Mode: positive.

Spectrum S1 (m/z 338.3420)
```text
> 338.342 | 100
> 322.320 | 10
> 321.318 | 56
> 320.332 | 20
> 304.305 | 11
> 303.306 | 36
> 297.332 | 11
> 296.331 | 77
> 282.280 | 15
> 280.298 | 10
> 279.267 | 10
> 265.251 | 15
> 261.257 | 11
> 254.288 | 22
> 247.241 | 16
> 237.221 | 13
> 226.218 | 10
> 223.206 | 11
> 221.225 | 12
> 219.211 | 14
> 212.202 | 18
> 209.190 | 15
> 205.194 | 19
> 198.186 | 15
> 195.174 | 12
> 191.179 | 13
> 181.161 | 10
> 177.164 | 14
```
A weak lead: FA 22:1 amide, C22H43NO, [M+H]+. Elutes at 556 s.

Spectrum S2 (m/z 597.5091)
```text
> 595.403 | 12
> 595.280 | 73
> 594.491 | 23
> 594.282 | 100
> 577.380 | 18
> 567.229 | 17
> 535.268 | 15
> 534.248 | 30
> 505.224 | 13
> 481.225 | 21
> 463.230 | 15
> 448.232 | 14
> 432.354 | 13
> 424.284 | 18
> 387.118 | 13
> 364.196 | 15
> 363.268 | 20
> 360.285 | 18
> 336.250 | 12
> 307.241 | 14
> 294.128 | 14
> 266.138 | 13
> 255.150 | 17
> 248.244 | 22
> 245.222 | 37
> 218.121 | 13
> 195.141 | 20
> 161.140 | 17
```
Ion formula probably C36H69O6+. This scan alone may not settle the call. Much of the strong signal is not assigned to this ion. Elutes at 532 s.

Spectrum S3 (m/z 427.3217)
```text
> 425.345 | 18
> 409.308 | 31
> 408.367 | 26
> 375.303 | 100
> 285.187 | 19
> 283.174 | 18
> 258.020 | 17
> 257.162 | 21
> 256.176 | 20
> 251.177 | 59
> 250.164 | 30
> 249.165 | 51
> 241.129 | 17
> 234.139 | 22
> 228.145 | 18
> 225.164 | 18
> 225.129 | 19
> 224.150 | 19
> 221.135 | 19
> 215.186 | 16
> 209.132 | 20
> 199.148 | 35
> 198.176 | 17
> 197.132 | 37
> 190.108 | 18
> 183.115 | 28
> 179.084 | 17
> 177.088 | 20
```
The ion is C28H43O3+. This scan alone may not settle the call. Much of the strong signal is not assigned to this ion. Elutes at 526 s.

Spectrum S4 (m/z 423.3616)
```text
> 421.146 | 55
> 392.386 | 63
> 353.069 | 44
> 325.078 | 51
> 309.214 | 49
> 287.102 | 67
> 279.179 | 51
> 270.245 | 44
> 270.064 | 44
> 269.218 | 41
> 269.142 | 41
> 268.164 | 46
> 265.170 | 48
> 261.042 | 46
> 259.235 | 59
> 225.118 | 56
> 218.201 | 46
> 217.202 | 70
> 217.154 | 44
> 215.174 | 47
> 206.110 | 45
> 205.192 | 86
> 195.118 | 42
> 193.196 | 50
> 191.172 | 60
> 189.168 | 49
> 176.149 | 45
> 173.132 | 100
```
Ion formula probably C30H47O+. Much of the strong signal is not assigned to this ion. Elutes at 533 s.

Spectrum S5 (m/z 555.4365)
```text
> 552.296 | 8
> 540.454 | 4
> 540.425 | 2
> 525.294 | 2
> 498.361 | 4
> 437.261 | 3
> 392.286 | 3
> 391.279 | 12 C19H39N2O6+
> 386.228 | 4
> 348.118 | 2
> 303.161 | 2
> 281.050 | 2
> 279.156 | 2
> 255.143 | 6
> 254.139 | 28 C13H20NO4+
> 237.131 | 22
> 236.129 | 100 C13H18NO3+
> 234.112 | 4
> 219.123 | 4
> 218.115 | 7
> 216.099 | 3
> 209.118 | 6 C12H17O3+
> 208.136 | 10
> 193.982 | 2
> 191.118 | 3
> 191.106 | 2
> 190.122 | 32 C12H16NO+
> 181.124 | 7
```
Ion formula probably C31H59N2O6+. Another ion of the same compound would help confirm this. Elutes at 556 s.

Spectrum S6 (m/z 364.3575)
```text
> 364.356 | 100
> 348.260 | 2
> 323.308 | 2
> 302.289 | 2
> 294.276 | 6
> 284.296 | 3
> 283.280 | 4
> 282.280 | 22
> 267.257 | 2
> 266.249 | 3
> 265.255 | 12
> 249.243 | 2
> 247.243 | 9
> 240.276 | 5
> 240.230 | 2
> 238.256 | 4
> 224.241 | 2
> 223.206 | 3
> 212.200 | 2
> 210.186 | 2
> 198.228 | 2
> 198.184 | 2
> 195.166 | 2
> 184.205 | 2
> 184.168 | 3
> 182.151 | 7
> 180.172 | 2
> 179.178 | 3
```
Likely formula C24H45NO ([M+H]+, ion C24H46NO+). Elutes at 554 s.

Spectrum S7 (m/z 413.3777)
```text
> 413.382 | 16 C29H49O+ precursor
> 411.326 | 13
> 396.369 | 30
> 395.367 | 100 C29H47+ (H2O lost)
> 313.285 | 4
> 285.186 | 8
> 275.272 | 5 C20H35+
> 260.179 | 5
> 255.210 | 22 C19H27+
> 254.201 | 6
> 241.198 | 16
> 235.233 | 4
> 234.230 | 6
> 233.225 | 7 C17H29+
> 232.177 | 5
> 229.208 | 5
> 221.225 | 10
> 215.182 | 8
> 213.160 | 19
> 203.187 | 5
> 203.143 | 5 C14H19O+
> 201.165 | 13
> 201.126 | 6
> 199.147 | 12 C15H19+
> 191.105 | 5
> 187.147 | 18 C14H19+
> 183.120 | 6
> 173.133 | 14 C13H17+
```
Likely formula C29H48O ([M+H]+, ion C29H49O+). Elutes at 525 s.

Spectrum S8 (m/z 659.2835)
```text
> 659.283 | 100 C37H40N4NaO6+ precursor
> 657.468 | 3
> 656.494 | 1
> 639.469 | 1
> 630.467 | 1
> 630.272 | 5
> 629.269 | 16
> 628.266 | 23 C36H37N4NaO5+•
> 627.259 | 7 C36H36N4NaO5+ (CH4O lost)
> 595.238 | 2
> 586.264 | 1 C35H37N3NaO4+ (C2H3NO2 lost)
> 585.246 | 4
> 574.251 | 2
> 564.501 | 2
> 563.503 | 6
> 544.234 | 2
> 543.231 | 5 C29H34N3NaO6+•
> 542.231 | 10
> 541.221 | 4
> 529.208 | 1
> 527.205 | 10 C31H28N4NaO3+
> 509.190 | 4 C28H28N3NaO5+•
> 488.260 | 1
> 369.211 | 2
> 368.211 | 2
> 331.088 | 2 C14H16N2NaO6+
> 279.154 | 1 C11H23N2O6+
> 220.219 | 1
```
Ion formula probably C37H40N4NaO6+. Elutes at 545 s.
Ranked candidates for C37H40N4O6 [M+Na]+: C=CC1=C(C)C2=CC3=NC(=C(CC(=O)OC)C4=NC(=CC5=NC(=CC1=N2)C(C)=C5CC)C(C)=C4C(=O)OC)C(CCC(=O)OC)C3C: 19%; C=Cc1c2[nH]c(c1C)C=C1NC(=C3c4[nH]c(c(C)c4C(=O)C3C(=O)OC)C=c3[nH]c(c(C=O)c3CC)=C2)C(CCC(=O)OCC)C1C: 19%; not listed: 62%

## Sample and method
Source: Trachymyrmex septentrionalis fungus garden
Acquired on: maXis
Method: C18 reversed phase, ESI, maXis Q-TOF
Material: fungus garden
Extract: dichloromethane/methanol
Study: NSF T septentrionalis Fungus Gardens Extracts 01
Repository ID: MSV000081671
